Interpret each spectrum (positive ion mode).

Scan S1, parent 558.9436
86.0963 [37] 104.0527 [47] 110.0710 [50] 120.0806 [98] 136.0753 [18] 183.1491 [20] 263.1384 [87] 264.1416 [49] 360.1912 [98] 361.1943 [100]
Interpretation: Fragments with one fitting formula: 120.0806 C8H10N+, 86.0963 C5H12N+. Observed at 151 s.

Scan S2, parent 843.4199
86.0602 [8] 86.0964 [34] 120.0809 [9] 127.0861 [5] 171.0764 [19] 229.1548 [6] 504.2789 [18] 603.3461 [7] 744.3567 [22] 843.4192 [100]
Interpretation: Ion C38H60N8NaO12+, likely [M+Na]+ of C38H60N8O12; structure open. This ion alone may not settle the call. Observed at 158 s.
Assigned peaks: 843.4192: C38H60N8NaO12+ precursor; 744.3567: C35H50N7O11+ loss of C3H10NNaO; 171.0764: C7H11N2O3+; 127.0861: C6H11N2O+; 120.0809: C8H10N+; 86.0964: C5H12N+; 86.0602: C4H8NO+

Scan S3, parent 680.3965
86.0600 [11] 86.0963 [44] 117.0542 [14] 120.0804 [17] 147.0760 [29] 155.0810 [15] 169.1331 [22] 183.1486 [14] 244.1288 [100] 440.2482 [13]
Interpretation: Ion C32H54N7O9+, likely [M+H]+ of C32H53N7O9; structure open. This scan alone may not settle the call. Observed at 159 s.
Assigned peaks: 440.2482: C20H34N5O6+; 183.1486: C10H19N2O+; 169.1331: C9H17N2O+; 155.0810: C7H11N2O2+; 147.0760: C5H11N2O3+; 120.0804: C8H10N+; 117.0542: C5H9O3+; 86.0963: C5H12N+; 86.0600: C4H8NO+

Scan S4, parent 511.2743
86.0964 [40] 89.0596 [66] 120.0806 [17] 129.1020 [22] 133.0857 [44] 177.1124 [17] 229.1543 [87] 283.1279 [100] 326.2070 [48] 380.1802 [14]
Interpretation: Fragments with one fitting formula: 133.0857 C6H13O3+, 120.0806 C8H10N+, 89.0596 C4H9O2+, 86.0964 C5H12N+. Ranked ion formulas (unconfirmed): C24H39N4O8+, score 0.25. Observed at 164 s.

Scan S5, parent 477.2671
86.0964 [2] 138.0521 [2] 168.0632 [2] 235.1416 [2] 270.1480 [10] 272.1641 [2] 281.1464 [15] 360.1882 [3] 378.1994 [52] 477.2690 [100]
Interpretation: Best ion formula, uncertain: C22H38N4NaO6+. Observed at 169 s.
Assigned peaks: 477.2690: C22H38N4NaO6+ precursor; 378.1994: C17H29N3NaO5+ loss of C5H9NO; 360.1882: C17H27N3NaO4+ loss of C5H11NO2; 272.1641: C17H22NO2+; 235.1416: C11H20N2NaO2+; 168.0632: C6H11NNaO3+; 138.0521: C5H9NNaO2+; 86.0964: C5H12N+

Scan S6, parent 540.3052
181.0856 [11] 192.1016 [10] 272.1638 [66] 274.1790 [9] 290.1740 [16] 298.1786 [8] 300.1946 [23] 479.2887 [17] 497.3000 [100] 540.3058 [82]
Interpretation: Ion C30H42N3O6+, likely [M+H]+ of C30H41N3O6; structure open. Observed at 170 s.
Assigned peaks: 540.3058: C30H42N3O6+ precursor; 497.3000: C29H41N2O5+ loss of HNCO; 479.2887: C29H39N2O4+ loss of CH3NO2; 300.1946: C19H26NO2+; 298.1786: C19H24NO2+; 290.1740: C17H24NO3+; 274.1790: C17H24NO2+; 272.1638: C17H22NO2+; 192.1016: C11H14NO2+; 181.0856: C10H13O3+

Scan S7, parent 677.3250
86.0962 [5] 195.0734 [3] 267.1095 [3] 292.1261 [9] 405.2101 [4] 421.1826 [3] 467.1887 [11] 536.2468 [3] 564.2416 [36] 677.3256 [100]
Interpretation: Fragments with one fitting formula: 86.0962 C5H12N+. Observed at 176 s.

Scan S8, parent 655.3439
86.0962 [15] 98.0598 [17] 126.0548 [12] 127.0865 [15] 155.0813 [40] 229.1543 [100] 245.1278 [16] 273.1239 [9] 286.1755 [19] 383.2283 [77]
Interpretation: Fragments with one fitting formula: 155.0813 C7H11N2O2+, 127.0865 C6H11N2O+, 126.0548 C6H8NO2+, 86.0962 C5H12N+. Ranked ion formulas (unconfirmed): C32H51N2O12+, score 0.14. Observed at 177 s.

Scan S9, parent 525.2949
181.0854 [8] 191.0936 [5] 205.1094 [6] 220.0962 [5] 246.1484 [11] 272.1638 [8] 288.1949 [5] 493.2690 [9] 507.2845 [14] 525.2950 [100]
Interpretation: Ion C30H41N2O6+, likely [M+H]+ of C30H40N2O6; structure open. Observed at 179 s.
Assigned peaks: 525.2950: C30H41N2O6+ precursor; 507.2845: C30H39N2O5+ loss of H2O; 493.2690: C29H37N2O5+ loss of CH4O; 288.1949: C18H26NO2+; 272.1638: C17H22NO2+; 246.1484: C15H20NO2+; 220.0962: C12H14NO3+; 205.1094: C12H15NO2+•; 191.0936: C11H13NO2+•; 181.0854: C10H13O3+

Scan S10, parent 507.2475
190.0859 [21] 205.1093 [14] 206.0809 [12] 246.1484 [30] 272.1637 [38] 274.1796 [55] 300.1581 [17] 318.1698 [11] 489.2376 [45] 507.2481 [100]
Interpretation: Ion C29H35N2O6+, likely [M+H]+ of C29H34N2O6; structure open. Observed at 206 s.
Assigned peaks: 507.2481: C29H35N2O6+ precursor; 489.2376: C29H33N2O5+ loss of H2O; 318.1698: C18H24NO4+ loss of C11H11NO2; 300.1581: C18H22NO3+; 274.1796: C17H24NO2+; 272.1637: C17H22NO2+; 246.1484: C15H20NO2+; 206.0809: C11H12NO3+; 205.1093: C12H15NO2+•; 190.0859: C11H12NO2+

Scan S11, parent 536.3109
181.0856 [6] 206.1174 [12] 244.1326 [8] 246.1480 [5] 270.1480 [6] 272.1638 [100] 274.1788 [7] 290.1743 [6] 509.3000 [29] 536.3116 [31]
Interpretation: Best ion formula, uncertain: C31H42N3O5+. Observed at 209 s.
Assigned peaks: 536.3116: C31H42N3O5+ precursor; 509.3000: C30H41N2O5+ loss of HCN; 290.1743: C17H24NO3+; 274.1788: C17H24NO2+; 272.1638: C17H22NO2+; 270.1480: C17H20NO2+; 246.1480: C15H20NO2+; 244.1326: C15H18NO2+; 206.1174: C12H16NO2+; 181.0856: C10H13O3+

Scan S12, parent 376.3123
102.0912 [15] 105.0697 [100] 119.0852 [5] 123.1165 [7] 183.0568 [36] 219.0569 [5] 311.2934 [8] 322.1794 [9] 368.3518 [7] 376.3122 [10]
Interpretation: Fragments with one fitting formula: 123.1165 C9H15+, 105.0697 C8H9+. Observed at 322 s.

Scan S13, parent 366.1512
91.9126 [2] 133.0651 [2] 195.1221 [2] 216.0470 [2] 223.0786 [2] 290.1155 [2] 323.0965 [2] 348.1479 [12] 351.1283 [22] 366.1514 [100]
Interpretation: Best ion formula, uncertain: C22H24NO2S+. This ion alone may not settle the call. Observed at 325 s.
Assigned peaks: 366.1514: C22H24NO2S+ precursor; 351.1283: C21H21NO2S+•; 290.1155: C19H16NO2+ loss of C3H8S; 223.0786: C12H15O2S+ loss of C10H9N; 216.0470: C12H10NOS+ loss of C10H14O; 133.0651: C9H9O+

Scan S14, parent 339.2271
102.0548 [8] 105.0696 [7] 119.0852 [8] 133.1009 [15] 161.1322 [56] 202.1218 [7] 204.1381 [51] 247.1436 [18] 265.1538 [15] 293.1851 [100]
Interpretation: Ion C18H31N2O4+, likely [M+H]+ of C18H30N2O4; structure open. Observed at 377 s.
Assigned peaks: 293.1851: C16H25N2O3+ loss of C2H6O; 265.1538: C14H21N2O3+ loss of C4H10O; 204.1381: C13H18NO+ loss of C5H13NO3; 161.1322: C12H17+ loss of C6H14N2O4; 133.1009: C10H13+; 119.0852: C9H11+; 105.0696: C8H9+; 102.0548: C4H8NO2+

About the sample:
Source: Homo sapiens
Acquired on: Q Exactive
Clinical group: no disease reported
Method: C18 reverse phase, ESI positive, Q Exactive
Extract: methanol-water (1:1)
Material: tooth powder
Study: phase2 1000 teeth
